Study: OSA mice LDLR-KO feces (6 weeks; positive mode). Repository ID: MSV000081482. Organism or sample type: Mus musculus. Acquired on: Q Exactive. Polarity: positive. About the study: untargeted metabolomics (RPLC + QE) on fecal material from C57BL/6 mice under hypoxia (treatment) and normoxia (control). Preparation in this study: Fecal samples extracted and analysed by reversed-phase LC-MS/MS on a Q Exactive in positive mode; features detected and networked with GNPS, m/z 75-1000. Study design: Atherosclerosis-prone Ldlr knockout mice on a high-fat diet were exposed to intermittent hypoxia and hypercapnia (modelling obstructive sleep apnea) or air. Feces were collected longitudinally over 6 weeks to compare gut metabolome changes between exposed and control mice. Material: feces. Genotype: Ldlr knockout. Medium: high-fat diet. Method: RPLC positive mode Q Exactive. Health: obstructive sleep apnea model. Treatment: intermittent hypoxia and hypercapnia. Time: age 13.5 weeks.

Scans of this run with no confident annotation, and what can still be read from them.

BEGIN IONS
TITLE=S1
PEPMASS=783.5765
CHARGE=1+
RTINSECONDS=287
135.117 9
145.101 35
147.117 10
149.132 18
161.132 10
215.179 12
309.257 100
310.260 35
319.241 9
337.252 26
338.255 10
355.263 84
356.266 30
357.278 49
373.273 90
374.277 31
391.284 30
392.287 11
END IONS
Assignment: Best ion formula, uncertain: C48H79O8+. Estimated probability 0.59.
Structure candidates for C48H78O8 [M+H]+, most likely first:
- CC(CCC(=O)OC1CCC2(C)C(C1)CC(O)C1C2CC(O)C2(C)C(C(C)CCC(=O)O)CCC12)C1CCC2C3CCC4CC(O)CCC4(C)C3CC(O)C12C (0.29)
- CC(CCC(=O)O)C1CCC2C3C(O)CC4CC(OC(=O)CCC(C)C5CCC6C7C(O)CC8CC(O)CCC8(C)C7CC(O)C56C)CCC4(C)C3CCC12C (0.14)
- CC(CCC(=O)OC1CCC2(C)C(C1)CC(O)C1C2CC(O)C2(C)C(C(C)CCC(=O)O)CCC12)C1CCC2C3C(O)CC4CC(O)CCC4(C)C3CCC12C (0.04)
- not listed (0.53)
Peaks:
- 135.117: C10H15+
- 145.101: C11H13+
- 147.117: C11H15+
- 149.132: C11H17+
- 161.132: C12H17+
- 215.179: C16H23+
- 309.257: C23H33+
- 319.241: C24H31+
- 337.252: C24H33O+
- 355.263: C24H35O2+
- 357.278: C24H37O2+
- 373.273: C24H37O3+
- 391.284: C24H39O4+

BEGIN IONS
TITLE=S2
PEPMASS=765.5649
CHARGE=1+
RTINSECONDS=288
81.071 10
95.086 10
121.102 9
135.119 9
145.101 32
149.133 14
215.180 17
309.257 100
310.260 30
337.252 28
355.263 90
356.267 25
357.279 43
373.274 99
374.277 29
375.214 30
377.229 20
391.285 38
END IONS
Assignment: Best ion formula, uncertain: C48H77O7+. Estimated probability 0.66.
Structure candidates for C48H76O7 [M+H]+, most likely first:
- CC(CCC(=O)OC1CCC2(C)C(CCC3C2CC(O)C2(C)C(C(C)CCC(=O)O)CCC32)C1)C1CCC2C3CCC4CC(O)CCC4(C)C3CC(=O)C12C (0.29)
- CC(CCC(=O)O)C1CCC2C3C(O)CC4CC(OC(=O)CCC(C)C5CCC6C7CCC8CC(O)CCC8(C)C7CC(=O)C56C)CCC4(C)C3CCC12C (in silico) (0.04)
- not listed (0.67)
Peaks:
- 81.071: C6H9+
- 95.086: C7H11+
- 121.102: C9H13+
- 145.101: C11H13+
- 149.133: C11H17+
- 215.180: C16H23+
- 309.257: C23H33+
- 337.252: C24H33O+
- 355.263: C24H35O2+
- 357.279: C24H37O2+
- 373.274: C24H37O3+
- 375.214: C22H31O5+
- 391.285: C24H39O4+

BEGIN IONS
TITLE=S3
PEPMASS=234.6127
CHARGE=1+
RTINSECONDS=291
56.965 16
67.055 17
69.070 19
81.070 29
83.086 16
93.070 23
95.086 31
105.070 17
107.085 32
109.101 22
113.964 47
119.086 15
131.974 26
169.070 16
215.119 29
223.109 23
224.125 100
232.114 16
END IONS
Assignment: No confident formula. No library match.

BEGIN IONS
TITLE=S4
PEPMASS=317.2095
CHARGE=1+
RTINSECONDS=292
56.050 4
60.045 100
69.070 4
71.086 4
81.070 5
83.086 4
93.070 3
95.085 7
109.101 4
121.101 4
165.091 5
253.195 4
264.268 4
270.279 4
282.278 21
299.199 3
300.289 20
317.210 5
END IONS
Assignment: Likely formula C20H28O3 ([M+H]+, ion C20H29O3+). Much of the strong signal is not assigned to this ion.

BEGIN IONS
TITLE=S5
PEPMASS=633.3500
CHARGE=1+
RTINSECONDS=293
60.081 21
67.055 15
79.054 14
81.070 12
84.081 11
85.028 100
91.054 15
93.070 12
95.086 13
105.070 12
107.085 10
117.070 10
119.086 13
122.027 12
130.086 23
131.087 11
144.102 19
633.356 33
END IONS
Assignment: Fragments with one fitting formula: 119.086 C9H11+, 117.070 C9H9+, 107.085 C8H11+, 105.070 C8H9+, 95.086 C7H11+, 93.070 C7H9+, 91.054 C7H7+, 85.028 C4H5O2+, 84.081 C5H10N+, 81.070 C6H9+, 79.054 C6H7+, 67.055 C5H7+, 60.081 C3H10N+. Commonly read as 85.028 (the acylcarnitine marker), though other structures fit. No confident formula. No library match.

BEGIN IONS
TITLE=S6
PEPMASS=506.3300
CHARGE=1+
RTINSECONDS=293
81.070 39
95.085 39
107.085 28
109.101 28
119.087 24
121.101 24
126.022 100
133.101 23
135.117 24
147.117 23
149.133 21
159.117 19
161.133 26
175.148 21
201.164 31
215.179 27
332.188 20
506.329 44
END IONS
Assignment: Tentatively 3alpha,7alpha-dihydroxy-5beta-cholestan-26-oyl taurine, CC(CCCC(C)C1CCC2C3C(O)CC4CC(O)CCC4(C)C3CCC12C)C(=O)NCCS(=O)(=O)O or a related isomer (C29H51NO6S, [M+H-2H2O]+). Class: Steroids and steroid derivatives. Estimated probability 0.51.
Structure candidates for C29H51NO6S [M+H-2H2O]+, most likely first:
- 3alpha,7alpha-dihydroxy-5beta-cholestan-26-oyl taurine, CC(CCCC(C)C1CCC2C3C(O)CC4CC(O)CCC4(C)C3CCC12C)C(=O)NCCS(=O)(=O)O (0.39)
- not listed (0.61)
Peaks:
- 81.070: C6H9+
- 95.085: C7H11+
- 107.085: C8H11+
- 109.101: C8H13+
- 121.101: C9H13+
- 126.022: C2H8NO3S+
- 133.101: C10H13+
- 135.117: C10H15+
- 147.117: C11H15+
- 149.133: C11H17+
- 159.117: C12H15+
- 161.133: C12H17+
- 175.148: C13H19+
- 201.164: C15H21+
- 215.179: C16H23+
- 332.188: C16H30NO4S+
- 506.329: C29H48NO4S+ precursor

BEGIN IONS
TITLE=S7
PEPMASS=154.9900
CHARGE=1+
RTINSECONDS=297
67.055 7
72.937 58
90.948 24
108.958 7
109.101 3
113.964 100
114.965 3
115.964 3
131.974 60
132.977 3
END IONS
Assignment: Reads as inorganic or metal-containing ion. Estimated probability 0.80.

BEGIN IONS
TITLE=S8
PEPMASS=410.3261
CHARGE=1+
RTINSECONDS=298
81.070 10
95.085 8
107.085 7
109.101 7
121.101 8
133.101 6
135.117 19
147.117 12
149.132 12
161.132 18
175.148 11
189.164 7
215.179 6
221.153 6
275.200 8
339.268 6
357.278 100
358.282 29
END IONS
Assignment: Likely Deoxycholic acid, CC(CCC(=O)O)C1CCC2C3CCC4CC(O)CCC4(C)C3CC(O)C12C or a close isomer (C24H40O4, [M+NH4]+). Class: Steroids and steroid derivatives. Estimated probability 0.85.
Structure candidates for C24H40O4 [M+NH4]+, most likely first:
- Deoxycholic acid, CC(CCC(=O)O)C1CCC2C3CCC4CC(O)CCC4(C)C3CC(O)C12C (0.41)
- Hyodeoxycholic acid, CC(CCC(=O)O)C1CCC2C3CC(O)C4CC(O)CCC4(C)C3CCC12C (0.08)
- ChenoDeoxyCholic acid, CC(CCC(=O)O)C1CCC2C3C(O)CC4CC(O)CCC4(C)C3CCC12C (0.08)
- CC(CCC(=O)O)C1CCC2C3CCC4CC(O)CCC4(C)C3C(O)CC12C (0.04)
- 11beta,12beta-Dihydroxy-5beta-cholan-24-oic Acid, CC(CCC(=O)O)C1CCC2C3CCC4CCCCC4(C)C3C(O)C(O)C12C (0.04)
- not listed (0.35)
Peaks:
- 81.070: C6H9+
- 95.085: C7H11+
- 107.085: C8H11+
- 109.101: C8H13+
- 121.101: C9H13+
- 133.101: C10H13+
- 135.117: C10H15+
- 147.117: C11H15+
- 149.132: C11H17+
- 161.132: C12H17+
- 175.148: C13H19+
- 189.164: C14H21+
- 215.179: C16H23+
- 221.153: C14H21O2+
- 339.268: C24H35O+ loss of H9NO3
- 357.278: C24H37O2+ loss of 2 H2O + NH3

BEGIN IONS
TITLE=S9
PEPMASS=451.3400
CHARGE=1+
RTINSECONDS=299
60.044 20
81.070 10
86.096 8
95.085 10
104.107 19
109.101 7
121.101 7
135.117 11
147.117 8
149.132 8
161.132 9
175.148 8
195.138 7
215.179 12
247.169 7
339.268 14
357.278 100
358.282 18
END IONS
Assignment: Tentatively CC(CCC(=O)OCCCO)C1CCC2C3C(O)CC4CC(O)CCC4(C)C3CCC12C or a related isomer (C27H46O5, [M+H]+). Estimated probability 0.56.
Peaks:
- 81.070: C6H9+
- 95.085: C7H11+
- 109.101: C8H13+
- 121.101: C9H13+
- 135.117: C10H15+
- 147.117: C11H15+
- 149.132: C11H17+
- 161.132: C12H17+
- 175.148: C13H19+
- 195.138: C12H19O2+
- 215.179: C16H23+
- 247.169: C16H23O2+
- 339.268: C24H35O+
- 357.278: C24H37O2+ loss of C3H10O3

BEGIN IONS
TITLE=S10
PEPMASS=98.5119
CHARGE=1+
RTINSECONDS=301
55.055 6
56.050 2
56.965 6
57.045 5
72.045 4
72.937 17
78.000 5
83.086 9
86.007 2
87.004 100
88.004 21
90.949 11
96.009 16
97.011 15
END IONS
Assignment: No confident formula. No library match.

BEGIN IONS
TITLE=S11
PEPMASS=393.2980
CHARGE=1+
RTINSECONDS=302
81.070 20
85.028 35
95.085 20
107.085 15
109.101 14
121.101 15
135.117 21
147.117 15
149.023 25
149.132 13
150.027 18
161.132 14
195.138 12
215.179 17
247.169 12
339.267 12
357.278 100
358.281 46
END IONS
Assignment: Likely formula C24H40O4 ([M+H]+, ion C24H41O4+). Class: Steroids and steroid derivatives. Estimated probability 0.92.
Structure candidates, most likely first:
- Hyodeoxycholic acid, CC(CCC(=O)O)C1CCC2C3CC(O)C4CC(O)CCC4(C)C3CCC12C as [M+H]+ (0.07)
- 1beta,3alpha-Dihydroxy-5beta-cholan-24-oic Acid, CC(CCC(=O)O)C1CCC2C3CCC4CC(O)CC(O)C4(C)C3CCC12C as [M+H]+ (0.06)
- Deoxycholic acid, CC(CCC(=O)O)C1CCC2C3CCC4CC(O)CCC4(C)C3CC(O)C12C as [M+H]+ (0.06)
- CC(CCC(=O)O)C1CCC(C)C2C(O)CC3CC(O)CCC3(C)C2CC(O)C1 as [M+H-H2O]+ (0.06)
- CC(CCC(=O)O)C1CCC2C3CCC4CC(O)CCC4(C)C3C(O)CC12C as [M+H]+ (0.05)
- not listed (0.70)
Peaks:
- 81.070: C6H9+
- 85.028: C4H5O2+
- 95.085: C7H11+
- 107.085: C8H11+
- 109.101: C8H13+
- 121.101: C9H13+
- 135.117: C10H15+
- 147.117: C11H15+
- 149.023: C8H5O3+
- 149.132: C11H17+
- 161.132: C12H17+
- 195.138: C12H19O2+
- 215.179: C16H23+
- 247.169: C16H23O2+
- 339.267: C24H35O+ loss of 3 H2O
- 357.278: C24H37O2+ loss of 2 H2O

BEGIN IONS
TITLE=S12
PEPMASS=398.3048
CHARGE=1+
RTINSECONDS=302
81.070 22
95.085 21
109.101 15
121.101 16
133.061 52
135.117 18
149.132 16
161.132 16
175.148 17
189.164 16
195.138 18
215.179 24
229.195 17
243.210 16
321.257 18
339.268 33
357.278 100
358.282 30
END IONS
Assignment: Best ion formula, uncertain: C26H40NO2+. Estimated probability 0.65.
Structure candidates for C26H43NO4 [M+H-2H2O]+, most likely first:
- CC(=O)NC1CC2CC(O)CCC2(C)C2CCC3(C)C(C(C)CCC(=O)O)CCC3C12 (0.10)
- CC(=O)NC1CCC2(C)C(C1)CC(O)C1C2CCC2(C)C(C(C)CCC(=O)O)CCC12 (in silico) (0.07)
- not listed (0.83)
Peaks:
- 81.070: C6H9+
- 95.085: C7H11+
- 109.101: C8H13+
- 121.101: C9H13+
- 135.117: C10H15+
- 149.132: C11H17+
- 161.132: C12H17+
- 175.148: C13H19+
- 189.164: C14H21+
- 195.138: C12H19O2+
- 215.179: C16H23+
- 229.195: C17H25+
- 243.210: C18H27+
- 321.257: C24H33+ loss of C2H7NO2
- 339.268: C24H35O+ loss of C2H5NO
- 357.278: C24H37O2+ loss of C2H3N

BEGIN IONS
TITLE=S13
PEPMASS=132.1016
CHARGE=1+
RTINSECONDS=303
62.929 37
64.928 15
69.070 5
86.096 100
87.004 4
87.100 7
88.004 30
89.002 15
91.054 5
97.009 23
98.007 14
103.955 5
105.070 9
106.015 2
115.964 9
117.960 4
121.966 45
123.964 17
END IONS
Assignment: Likely formula C6H13NO2 ([M+H]+, ion C6H14NO2+). Much of the strong signal is not assigned to this ion.

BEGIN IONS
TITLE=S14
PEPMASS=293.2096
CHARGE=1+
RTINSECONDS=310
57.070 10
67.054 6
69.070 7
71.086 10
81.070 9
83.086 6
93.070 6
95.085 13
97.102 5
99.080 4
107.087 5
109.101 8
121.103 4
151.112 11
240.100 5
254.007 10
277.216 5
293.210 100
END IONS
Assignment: Fragments with one fitting formula: 109.101 C8H13+, 97.102 C7H13+, 95.085 C7H11+, 93.070 C7H9+, 83.086 C6H11+, 81.070 C6H9+, 71.086 C5H11+, 69.070 C5H9+, 67.054 C5H7+, 57.070 C4H9+. No confident formula. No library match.

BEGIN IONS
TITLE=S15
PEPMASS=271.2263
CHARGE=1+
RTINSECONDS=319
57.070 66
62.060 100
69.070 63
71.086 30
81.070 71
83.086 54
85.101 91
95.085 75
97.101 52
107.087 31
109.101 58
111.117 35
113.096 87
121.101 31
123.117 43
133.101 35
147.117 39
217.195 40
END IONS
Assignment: Likely formula C16H30O3 ([M+H]+, ion C16H31O3+). Class: Fatty Acyls. Estimated probability 0.94.
Structure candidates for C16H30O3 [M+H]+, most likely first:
- 10-keto palmitic acid, CCCCCCC(=O)CCCCCCCCC(=O)O (0.30)
- not listed (0.70)
Peaks:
- 57.070: C4H9+
- 69.070: C5H9+
- 71.086: C5H11+
- 81.070: C6H9+
- 83.086: C6H11+
- 85.101: C6H13+
- 95.085: C7H11+
- 97.101: C7H13+
- 109.101: C8H13+
- 111.117: C8H15+
- 113.096: C7H13O+
- 121.101: C9H13+
- 123.117: C9H15+
- 133.101: C10H13+
- 147.117: C11H15+
- 217.195: C16H25+ loss of 3 H2O

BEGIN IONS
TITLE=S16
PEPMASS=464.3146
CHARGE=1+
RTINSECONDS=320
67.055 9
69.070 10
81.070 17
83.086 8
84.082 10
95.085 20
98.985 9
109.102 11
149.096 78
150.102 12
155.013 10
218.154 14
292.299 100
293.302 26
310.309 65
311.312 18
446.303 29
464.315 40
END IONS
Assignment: Probably LPE O-18:2, C23H46NO6P, as [M+H]+. Estimated probability 0.80.
Peaks:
- 67.055: C5H7+
- 69.070: C5H9+
- 81.070: C6H9+
- 83.086: C6H11+
- 84.082: C5H10N+
- 95.085: C7H11+
- 149.096: C10H13O+
- 218.154: C14H20NO+
- 292.299: C20H38N+
- 310.309: C20H40NO+
- 446.303: C23H45NO5P+ loss of H2O
- 464.315: C23H47NO6P+ precursor

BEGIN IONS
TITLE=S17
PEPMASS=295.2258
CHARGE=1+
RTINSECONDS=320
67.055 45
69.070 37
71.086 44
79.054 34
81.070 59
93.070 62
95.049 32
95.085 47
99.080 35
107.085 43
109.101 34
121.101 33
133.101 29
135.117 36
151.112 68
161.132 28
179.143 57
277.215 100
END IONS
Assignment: Likely formula C18H30O3 ([M+H]+, ion C18H31O3+). Class: Fatty Acyls. Estimated probability 0.99.
Peaks:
- 67.055: C5H7+
- 69.070: C5H9+
- 71.086: C5H11+
- 79.054: C6H7+
- 81.070: C6H9+
- 93.070: C7H9+
- 95.049: C6H7O+
- 95.085: C7H11+
- 99.080: C6H11O+
- 107.085: C8H11+
- 109.101: C8H13+
- 121.101: C9H13+
- 133.101: C10H13+
- 135.117: C10H15+
- 151.112: C10H15O+
- 161.132: C12H17+
- 179.143: C12H19O+
- 277.215: C18H29O2+ loss of H2O

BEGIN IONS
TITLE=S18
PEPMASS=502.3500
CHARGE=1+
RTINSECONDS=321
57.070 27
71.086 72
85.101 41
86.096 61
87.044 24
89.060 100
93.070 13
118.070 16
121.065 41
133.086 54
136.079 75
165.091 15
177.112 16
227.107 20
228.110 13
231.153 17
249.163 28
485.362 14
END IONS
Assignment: Fragments with one fitting formula: 93.070 C7H9+, 89.060 C4H9O2+, 87.044 C4H7O2+, 86.096 C5H12N+, 85.101 C6H13+, 71.086 C5H11+, 57.070 C4H9+. Commonly read as 89.060 (polyethylene glycol unit), 86.096 (leucine or isoleucine immonium), though other structures fit. No confident formula. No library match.

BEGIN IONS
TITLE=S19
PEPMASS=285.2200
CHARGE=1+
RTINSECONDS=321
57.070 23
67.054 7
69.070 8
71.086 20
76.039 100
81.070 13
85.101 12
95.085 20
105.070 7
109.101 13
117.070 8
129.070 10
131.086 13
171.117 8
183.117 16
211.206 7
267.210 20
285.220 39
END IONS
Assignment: Ion formula C18H30NaO+; adduct and structure open. Another ion of the same compound would help confirm this. Estimated probability 0.97.
Peaks:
- 57.070: C4H9+
- 67.054: C5H7+
- 69.070: C5H9+
- 71.086: C5H11+
- 81.070: C6H9+
- 85.101: C6H13+
- 95.085: C7H11+
- 105.070: C8H9+
- 109.101: C8H13+
- 117.070: C9H9+
- 131.086: C10H11+
- 211.206: C14H27O+ loss of C4H3Na
- 285.220: C18H30NaO+ precursor

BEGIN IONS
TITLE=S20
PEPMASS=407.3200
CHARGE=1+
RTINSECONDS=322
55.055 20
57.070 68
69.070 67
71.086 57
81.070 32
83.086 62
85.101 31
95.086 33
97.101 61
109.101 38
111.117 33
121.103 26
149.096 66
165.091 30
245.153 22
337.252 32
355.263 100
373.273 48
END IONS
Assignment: Fragments with one fitting formula: 111.117 C8H15+, 109.101 C8H13+, 97.101 C7H13+, 95.086 C7H11+, 85.101 C6H13+, 83.086 C6H11+, 81.070 C6H9+, 71.086 C5H11+, 69.070 C5H9+, 57.070 C4H9+, 55.055 C4H7+. No confident formula. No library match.

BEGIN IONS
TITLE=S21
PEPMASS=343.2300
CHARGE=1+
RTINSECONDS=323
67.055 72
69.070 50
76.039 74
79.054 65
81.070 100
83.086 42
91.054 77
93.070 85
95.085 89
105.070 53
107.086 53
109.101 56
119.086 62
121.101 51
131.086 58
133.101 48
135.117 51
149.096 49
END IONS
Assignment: Fragments with one fitting formula: 135.117 C10H15+, 133.101 C10H13+, 131.086 C10H11+, 121.101 C9H13+, 119.086 C9H11+, 109.101 C8H13+, 107.086 C8H11+, 105.070 C8H9+, 95.085 C7H11+, 93.070 C7H9+, 91.054 C7H7+, 83.086 C6H11+, 81.070 C6H9+, 79.054 C6H7+, 76.039 C2H6NO2+, 69.070 C5H9+, 67.055 C5H7+. Commonly read as 91.054 (benzyl or tropylium), though other structures fit. No confident formula. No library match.

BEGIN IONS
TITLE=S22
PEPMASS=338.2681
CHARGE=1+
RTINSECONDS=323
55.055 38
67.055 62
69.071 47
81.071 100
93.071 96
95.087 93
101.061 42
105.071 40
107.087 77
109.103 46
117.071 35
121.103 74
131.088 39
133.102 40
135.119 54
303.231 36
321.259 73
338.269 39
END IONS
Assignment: Ion formula C20H36NO3+; adduct and structure open. This scan alone may not settle the call.

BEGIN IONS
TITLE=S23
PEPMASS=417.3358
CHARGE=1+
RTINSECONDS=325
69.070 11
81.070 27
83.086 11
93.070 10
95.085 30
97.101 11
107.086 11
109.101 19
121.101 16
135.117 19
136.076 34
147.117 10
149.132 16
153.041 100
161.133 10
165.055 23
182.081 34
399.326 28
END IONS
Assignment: Ion formula C27H45O3+; adduct and structure open. Class: Steroids and steroid derivatives. Estimated probability 0.97.
Structure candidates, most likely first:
- Calcitriol, C=C1C(=CC=C2CCCC3(C)C2CCC3C(C)CCCC(C)(C)O)CC(O)CC1O as [M+H]+ (0.07)
- 3-hydroxy-5-cholestenoic acid, CC(CCCC(C)C1CCC2C3CC=C4CC(O)CCC4(C)C3CCC12C)C(=O)O as [M+H]+ (0.06)
- CC(CCC(O)C(C)C(=O)O)C1CCC2C3CCC4CC(O)CCC4(C)C3CCC12C as [M+H-H2O]+ (0.03)
- not listed (0.84)
Peaks:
- 69.070: C5H9+
- 81.070: C6H9+
- 83.086: C6H11+
- 93.070: C7H9+
- 95.085: C7H11+
- 97.101: C7H13+
- 107.086: C8H11+
- 109.101: C8H13+
- 121.101: C9H13+
- 135.117: C10H15+
- 147.117: C11H15+
- 149.132: C11H17+
- 161.133: C12H17+
- 165.055: C9H9O3+
- 399.326: C27H43O2+ loss of H2O

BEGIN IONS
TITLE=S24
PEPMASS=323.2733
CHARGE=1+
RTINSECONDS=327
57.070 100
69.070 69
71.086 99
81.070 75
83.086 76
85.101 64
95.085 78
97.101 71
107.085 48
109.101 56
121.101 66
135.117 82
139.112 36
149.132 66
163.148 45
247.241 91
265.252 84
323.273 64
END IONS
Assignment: Best ion formula, uncertain: C24H35+. The call may need more than this one scan. Estimated probability 0.58.
Peaks:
- 57.070: C4H9+
- 69.070: C5H9+
- 71.086: C5H11+
- 81.070: C6H9+
- 83.086: C6H11+
- 85.101: C6H13+
- 95.085: C7H11+
- 97.101: C7H13+
- 107.085: C8H11+
- 109.101: C8H13+
- 121.101: C9H13+
- 135.117: C10H15+
- 149.132: C11H17+
- 163.148: C12H19+
- 247.241: C18H31+ loss of C6H4
- 323.273: C24H35+ precursor

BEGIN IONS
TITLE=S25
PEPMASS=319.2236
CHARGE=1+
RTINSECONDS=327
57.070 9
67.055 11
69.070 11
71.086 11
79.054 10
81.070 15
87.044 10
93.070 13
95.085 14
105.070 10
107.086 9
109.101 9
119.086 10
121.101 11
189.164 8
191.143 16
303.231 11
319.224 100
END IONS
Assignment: Likely formula C18H32O3 ([M+Na]+, ion C18H32NaO3+). This scan alone may not settle the call. Estimated probability 0.72.
Peaks:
- 57.070: C4H9+
- 67.055: C5H7+
- 69.070: C5H9+
- 71.086: C5H11+
- 79.054: C6H7+
- 81.070: C6H9+
- 87.044: C4H7O2+
- 93.070: C7H9+
- 95.085: C7H11+
- 105.070: C8H9+
- 107.086: C8H11+
- 109.101: C8H13+
- 119.086: C9H11+
- 121.101: C9H13+
- 189.164: C14H21+
- 191.143: C13H19O+
- 319.224: C18H32NaO3+ precursor
